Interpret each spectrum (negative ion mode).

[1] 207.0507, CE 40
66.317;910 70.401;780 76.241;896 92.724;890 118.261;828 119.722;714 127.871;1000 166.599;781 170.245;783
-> Ion formula C7H11O7-; adduct and structure open. This scan alone may not settle the call. Much of the strong signal is not assigned to this ion. Eluted at 13.2 min.

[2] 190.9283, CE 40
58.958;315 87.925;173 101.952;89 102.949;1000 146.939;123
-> Reads as inorganic or metal-containing ion. Confidence 0.80. Eluted at 13.3 min.

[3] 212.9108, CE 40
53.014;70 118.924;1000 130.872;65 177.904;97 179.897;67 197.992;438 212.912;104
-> Reads as inorganic or metal-containing ion. This scan alone may not settle the call. Confidence 0.78. The spectrum may be mixed. Eluted at 13.3 min.

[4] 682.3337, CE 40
112.986;1000[C2H2NaO4-] 290.972;214 353.933;181 452.900;202 546.248;188 628.901;201 655.000;215
-> Tentative composition C32H54NNaO11P-. This ion alone may not settle the call. Confidence 0.81. Eluted at 13.4 min.

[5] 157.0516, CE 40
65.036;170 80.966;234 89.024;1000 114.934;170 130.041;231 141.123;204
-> Mass differences fit HCN to 130.041. Formula: undetermined. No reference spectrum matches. Eluted at 13.4 min.

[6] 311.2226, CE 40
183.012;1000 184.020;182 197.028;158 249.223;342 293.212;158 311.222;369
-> Ion formula C18H31O4-; adduct and structure open. Eluted at 13.4 min.

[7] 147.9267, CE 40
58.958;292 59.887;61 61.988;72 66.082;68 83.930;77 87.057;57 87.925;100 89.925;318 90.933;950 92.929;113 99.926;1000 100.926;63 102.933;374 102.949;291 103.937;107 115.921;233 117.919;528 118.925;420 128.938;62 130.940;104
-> Reads as inorganic or metal-containing ion. Confidence 0.65. Eluted at 13.6 min.

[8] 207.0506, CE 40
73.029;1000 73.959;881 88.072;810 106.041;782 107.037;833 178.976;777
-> Ion formula C7H11O7-; adduct and structure open. This scan alone may not settle the call. Much of the strong signal is not assigned to this ion. Eluted at 13.6 min.

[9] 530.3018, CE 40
78.959;249 224.069;51 255.233;1000[C16H31O2-] 480.310;320
-> Likely the lipid LPC 16:0 (C24H50NO7P, [M+Cl]-). Confidence 0.84. Eluted at 13.6 min.

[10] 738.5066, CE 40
56.934;213 59.014;235[C2H3O2-] 78.959;360[O3P-] 173.835;236 255.233;338[C16H31O2-] 303.234;1000[C20H31O2-] 481.439;235 488.247;294 665.676;233 710.117;241
-> Likely the lipid PE 36:4 (C41H74NO8P, [M-H]-). Confidence 0.82. Eluted at 13.6 min.

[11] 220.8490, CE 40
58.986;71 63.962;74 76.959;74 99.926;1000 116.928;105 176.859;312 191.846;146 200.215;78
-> Reads as inorganic or metal-containing ion. Confidence 0.80. Eluted at 13.7 min.

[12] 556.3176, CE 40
78.959;260 224.069;80 281.250;1000[C18H33O2-] 506.325;343
-> A weak lead: LPC 18:1, C26H52NO7P, [M+Cl]-. Confidence 0.57. Eluted at 13.7 min.

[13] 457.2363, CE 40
78.959;953[O3P-] 152.996;1000[C3H6O5P-] 227.130;48 245.245;52 291.115;57 343.290;65
-> A weak lead: LPA 20:4, C23H39O7P, [M-H]-. Confidence 0.51. Eluted at 13.8 min.

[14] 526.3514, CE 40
78.959;1000[O3P-] 168.043;137[C4H11NO4P-] 377.246;124[C19H38O5P- loss of C6H15NO3] 466.330;448[C23H49NO6P- loss of C2H4O2]
-> A weak lead: LPC O-16:0, C24H52NO6P, [M+HCOO]-. Confidence 0.56. Eluted at 13.8 min.

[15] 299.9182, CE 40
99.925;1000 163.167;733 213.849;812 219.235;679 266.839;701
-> Reads as inorganic or metal-containing ion. Confidence 0.65. Eluted at 13.8 min.

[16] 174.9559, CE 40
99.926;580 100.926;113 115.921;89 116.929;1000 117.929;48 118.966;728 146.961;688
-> Reads as inorganic or metal-containing ion. Confidence 0.80. Eluted at 13.9 min.

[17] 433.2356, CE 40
66.387;66 78.959;1000[O3P-] 82.166;66 83.152;64 96.969;96[H2O4P-] 130.638;72 152.996;989[C3H6O5P-]
-> C21H38O7P-; most likely C21H39O7P as [M-H]-. No structure assigned. Likely class: Glycerophospholipids. Confidence 1.00. Eluted at 13.9 min.

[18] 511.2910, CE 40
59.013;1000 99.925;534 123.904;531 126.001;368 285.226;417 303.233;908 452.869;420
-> Tentative composition C27H43O9-. Eluted at 14.0 min.

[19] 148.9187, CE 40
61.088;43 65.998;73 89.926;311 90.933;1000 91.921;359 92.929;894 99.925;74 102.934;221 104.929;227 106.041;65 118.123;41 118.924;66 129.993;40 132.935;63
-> Reads as inorganic or metal-containing ion. Confidence 0.80. Eluted at 14.0 min.

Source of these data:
Species: Canis lupus familiaris
Mass spectrometer: Thermo Q Exactive Orbitrap
Material: serum
Sample: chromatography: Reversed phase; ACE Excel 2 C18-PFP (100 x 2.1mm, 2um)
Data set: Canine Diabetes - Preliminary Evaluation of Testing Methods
